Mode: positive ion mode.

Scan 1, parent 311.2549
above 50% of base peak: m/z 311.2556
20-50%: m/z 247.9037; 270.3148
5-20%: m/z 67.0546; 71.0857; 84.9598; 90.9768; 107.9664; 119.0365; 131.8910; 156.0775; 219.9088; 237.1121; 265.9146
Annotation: Small ions: 71.0857 C5H11+, 67.0546 C5H7+. Eluted at 7.2 min.

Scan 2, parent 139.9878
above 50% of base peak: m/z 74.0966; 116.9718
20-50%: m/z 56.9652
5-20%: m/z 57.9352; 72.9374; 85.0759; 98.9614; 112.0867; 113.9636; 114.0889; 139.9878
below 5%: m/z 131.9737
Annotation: Reads as inorganic or metal-containing ion. Eluted at 7.4 min.

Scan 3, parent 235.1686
above 50% of base peak: m/z 235.1692 [precursor]
20-50%: m/z 57.0704 [C4H9+]
5-20%: m/z 152.9467; 161.9627; 170.9577; 179.1066 [C11H15O2+ (loss of C4H8)]; 186.1749
below 5%: m/z 76.9270; 85.9390
Annotation: C15H23O2+; most likely C15H22O2 as [M+H]+. No structure assigned. A better scan would help confirm this. Eluted at 7.3 min.
Possible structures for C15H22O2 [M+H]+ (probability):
31% 3,5-Ditert-butyl-4-hydroxybenzaldehyde, CC(C)(C)c1cc(C=O)cc(C(C)(C)C)c1O
5% 3,5-Di-tert-butylsalicylaldehyde, CC(C)(C)c1cc(C=O)c(O)c(C(C)(C)C)c1
64% not listed

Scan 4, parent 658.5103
above 50% of base peak: m/z 89.0598 [C4H9O2+]
20-50%: m/z 133.0859 [C6H13O3+]
5-20%: m/z 73.0287 [C3H5O2+]; 83.0852 [C6H11+]; 177.1119 [C8H17O4+]; 210.0172; 579.7010
below 5%: m/z 57.0701 [C4H9+]; 73.0384; 120.1282
Annotation: C33H72NO11+; most likely C33H68O11 as [M+NH4]+. No structure assigned. Eluted at 7.2 min.
Possible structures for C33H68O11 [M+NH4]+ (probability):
23% C13-Alcohol-10-ethoxylate, CCCCCCCCCCCCCOCCOCCOCCOCCOCCOCCOCCOCCOCCOCCO
20% CCCCCCCCCCCC(C)OCCOCCOCCOCCOCCOCCOCCOCCOCCOCCO
5% CC(C)CCCCCCCCCCOCCOCCOCCOCCOCCOCCOCCOCCOCCOCCO
52% not listed

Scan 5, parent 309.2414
above 50% of base peak: m/z 179.1430 [C12H19O+]
20-50%: m/z 71.0858 [C5H11+]; 81.0700 [C6H9+]; 93.0699 [C7H9+]; 99.0804 [C6H11O+]; 107.0855 [C8H11+]; 121.1012 [C9H13+]; 135.1167 [C10H15+]; 277.2158 [C18H29O2+ (loss of CH4O)]
5-20%: m/z 67.0546 [C5H7+]; 69.0702 [C5H9+]; 79.0545 [C6H7+]; 83.0858 [C6H11+]; 91.0542 [C7H7+]; 95.0855 [C7H11+]; 97.0648 [C6H9O+]; 105.0698 [C8H9+]; 109.1010 [C8H13+]; 119.0856 [C9H11+]; 133.1010 [C10H13+]; 137.0963 [C9H13O+]; 149.1323 [C11H17+]; 151.1117 [C10H15O+]; 161.1327 [C12H17+]; 180.1465
below 5%: m/z 55.0548 [C4H7+]; 145.1015 [C11H13+]; 163.1121 [C11H15O+]
Annotation: A weak lead: FA 18:3;O methyl ester, C19H32O3, [M+H]+. Eluted at 7.4 min.

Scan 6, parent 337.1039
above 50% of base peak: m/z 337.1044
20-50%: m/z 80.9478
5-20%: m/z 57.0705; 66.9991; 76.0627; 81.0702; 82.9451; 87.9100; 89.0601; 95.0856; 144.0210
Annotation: Small ions: 95.0856 C7H11+, 89.0601 C4H9O2+, 81.0702 C6H9+, 57.0705 C4H9+. Often a marker: 89.0601 (polyethylene glycol unit); isomers are possible. Eluted at 7.1 min.

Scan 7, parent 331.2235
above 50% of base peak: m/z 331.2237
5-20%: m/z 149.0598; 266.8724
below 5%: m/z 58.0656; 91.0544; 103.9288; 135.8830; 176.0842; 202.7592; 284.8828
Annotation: Small ions: 91.0544 C7H7+, 58.0656 C3H8N+. Often a marker: 91.0544 (benzyl or tropylium); isomers are possible. Eluted at 7.4 min.

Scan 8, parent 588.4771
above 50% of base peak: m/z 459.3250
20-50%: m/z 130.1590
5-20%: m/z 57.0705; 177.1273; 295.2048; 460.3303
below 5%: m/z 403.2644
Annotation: Ranked ion formulas (unconfirmed): C40H62NO2+, score 0.88. Under C40H62NO2+: fragment formulas: 459.3250 C32H43O2+, 403.2644 C28H35O2+, 295.2048 C21H27O+, 177.1273 C12H17O+, 130.1590 C8H20N+, 57.0705 C4H9+. Eluted at 7.3 min.

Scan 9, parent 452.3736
above 50% of base peak: m/z 137.0597 [C8H9O2+]
20-50%: m/z 169.0255
5-20%: m/z 69.0704 [C5H9+]; 80.9477; 90.9766; 95.0857 [C7H11+]; 112.9998; 177.0910 [C11H13O2+]; 329.7452; 417.3366 [C27H45O3+ (loss of H2O + NH3)]
below 5%: m/z 343.2427
Annotation: Best ion formula, uncertain: C27H50NO4+. Eluted at 7.2 min.

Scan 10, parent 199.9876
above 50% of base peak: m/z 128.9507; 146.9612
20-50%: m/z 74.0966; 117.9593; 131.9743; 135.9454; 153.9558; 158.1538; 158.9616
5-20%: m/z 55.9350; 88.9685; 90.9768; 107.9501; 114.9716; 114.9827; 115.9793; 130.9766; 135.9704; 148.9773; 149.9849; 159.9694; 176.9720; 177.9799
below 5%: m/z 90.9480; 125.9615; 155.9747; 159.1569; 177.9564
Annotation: Reads as inorganic or metal-containing ion. Eluted at 7.3 min.

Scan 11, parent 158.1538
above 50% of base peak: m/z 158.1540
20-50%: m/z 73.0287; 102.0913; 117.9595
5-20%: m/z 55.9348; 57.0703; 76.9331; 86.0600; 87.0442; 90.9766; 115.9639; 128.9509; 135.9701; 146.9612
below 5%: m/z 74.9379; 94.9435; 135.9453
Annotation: Best ion formula, uncertain: C9H20NO+. Eluted at 7.3 min.

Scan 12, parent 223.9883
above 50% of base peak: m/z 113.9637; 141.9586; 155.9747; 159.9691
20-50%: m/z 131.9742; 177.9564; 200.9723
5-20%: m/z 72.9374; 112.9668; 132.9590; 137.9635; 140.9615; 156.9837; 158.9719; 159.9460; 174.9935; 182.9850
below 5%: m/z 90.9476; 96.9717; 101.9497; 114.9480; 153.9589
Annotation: Reads as inorganic or metal-containing ion. Eluted at 7.3 min.

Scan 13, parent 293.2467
above 50% of base peak: m/z 67.0545 [C5H7+]; 81.0700 [C6H9+]; 95.0855 [C7H11+]
20-50%: m/z 109.1013 [C8H13+]; 123.1168 [C9H15+]
5-20%: m/z 80.9479; 83.0857 [C6H11+]; 93.0699 [C7H9+]; 107.0854 [C8H11+]; 121.1011 [C9H13+]; 135.1167 [C10H15+]; 137.1325 [C10H17+]; 149.1322 [C11H17+]; 159.1168 [C12H15+]; 173.1330; 293.2470 [precursor]
below 5%: m/z 147.1171 [C11H15+]; 151.1480 [C11H19+]; 163.1476 [C12H19+]; 243.2112 [C18H27+ (loss of CH6O2)]; 261.2212 [C18H29O+ (loss of CH4O)]
Annotation: A weak lead: FA 18:3 methyl ester, C19H32O2, [M+H]+. Eluted at 7.2 min.

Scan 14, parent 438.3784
above 50% of base peak: m/z 89.0597; 133.0859; 239.1490 [C10H23O6+]
20-50%: m/z 71.0858 [C5H11+]
5-20%: m/z 57.0704 [C4H9+]; 73.0287 [C3H5O2+]; 85.1012 [C6H13+]; 151.0965 [C6H15O4+]; 177.1124; 421.3517 [C23H49O6+ (loss of NH3)]
Annotation: C23H52NO6+; most likely C23H48O6 as [M+NH4]+. No structure assigned. Likely class: Organooxygen compounds. Eluted at 7.3 min.
Possible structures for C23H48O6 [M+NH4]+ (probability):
13% 2-[2-[2-[2-(2-tridecoxyethoxy)ethoxy]ethoxy]ethoxy]ethanol, CCCCCCCCCCCCCOCCOCCOCCOCCOCCO
8% CCCCCCCCCCCC(C)OCCOCCOCCOCCOCCO (in silico)
3% CCCCCCCC(CCCCC)OCCOCCOCCOCCOCCO
76% not listed

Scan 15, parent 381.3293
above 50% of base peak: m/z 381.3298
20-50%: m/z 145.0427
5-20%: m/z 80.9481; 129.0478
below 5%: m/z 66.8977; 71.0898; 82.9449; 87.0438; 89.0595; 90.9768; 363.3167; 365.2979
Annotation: Small ions: 89.0595 C4H9O2+, 87.0438 C4H7O2+. Eluted at 7.3 min.

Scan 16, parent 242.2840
above 50% of base peak: m/z 242.2841 [precursor]
20-50%: m/z 57.0704 [C4H9+]; 71.0858 [C5H11+]
5-20%: m/z 85.1013 [C6H13+]; 131.9740; 159.9692; 177.9796; 178.9595
below 5%: m/z 80.9481; 84.0445; 91.0755; 113.8707; 113.9635; 114.9557; 115.9791; 128.9843; 132.9680; 141.9586; 149.9840
Annotation: The ion is C16H36N+. A better scan would help confirm this. Eluted at 7.3 min.

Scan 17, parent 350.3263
above 50% of base peak: m/z 73.0287 [C3H5O2+]; 89.0598; 151.0963 [C6H15O4+]
20-50%: m/z 57.0704 [C4H9+]; 71.0859 [C5H11+]; 90.9766
5-20%: m/z 85.1013 [C6H13+]; 133.0857; 304.6880
below 5%: m/z 192.9885; 240.2982; 274.9019; 304.2598
Annotation: Tentatively 2-[2-(2-tridecoxyethoxy)ethoxy]ethanol, CCCCCCCCCCCCCOCCOCCOCCO or a related isomer (C19H40O4, [M+NH4]+). Eluted at 7.4 min.
Possible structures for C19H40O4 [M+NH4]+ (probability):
63% 2-[2-(2-tridecoxyethoxy)ethoxy]ethanol, CCCCCCCCCCCCCOCCOCCOCCO
3% 2-[2-[2-(11-methyldodecoxy)ethoxy]ethoxy]ethanol, CC(C)CCCCCCCCCCOCCOCCOCCO
34% not listed

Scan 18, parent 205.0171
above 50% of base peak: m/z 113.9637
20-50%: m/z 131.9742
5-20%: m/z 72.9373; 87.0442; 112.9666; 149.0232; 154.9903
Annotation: Reads as inorganic or metal-containing ion. Eluted at 7.1 min.

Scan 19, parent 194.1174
above 50% of base peak: m/z 135.0440 [C8H7O2+ (loss of C3H9N)]; 194.1175 [precursor]
5-20%: m/z 58.0656 [C3H8N+]; 112.9668
below 5%: m/z 71.9406; 107.0491 [C7H7O+ (loss of C4H9NO)]; 116.9682; 130.9774; 136.0475
Annotation: [M]+ of C11H16NO2; best candidate, uncertain: (4-carboxyphenyl)methyl-trimethylazanium, C[N+](C)(C)Cc1ccc(C(=O)O)cc1. Eluted at 7.3 min.
Possible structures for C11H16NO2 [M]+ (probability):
57% (4-carboxyphenyl)methyl-trimethylazanium, C[N+](C)(C)Cc1ccc(C(=O)O)cc1
6% (3-carboxyphenyl)methyl-trimethylazanium, C[N+](C)(C)Cc1cccc(C(=O)O)c1
37% not listed

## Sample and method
Species: Mus musculus
Instrument: Q Exactive
Preparation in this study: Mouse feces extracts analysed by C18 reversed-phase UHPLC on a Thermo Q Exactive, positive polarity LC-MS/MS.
Material: feces
Genotype: Fpr1 knockout
Medium: high-fat diet
Title: SEED - Fpr1
Tags: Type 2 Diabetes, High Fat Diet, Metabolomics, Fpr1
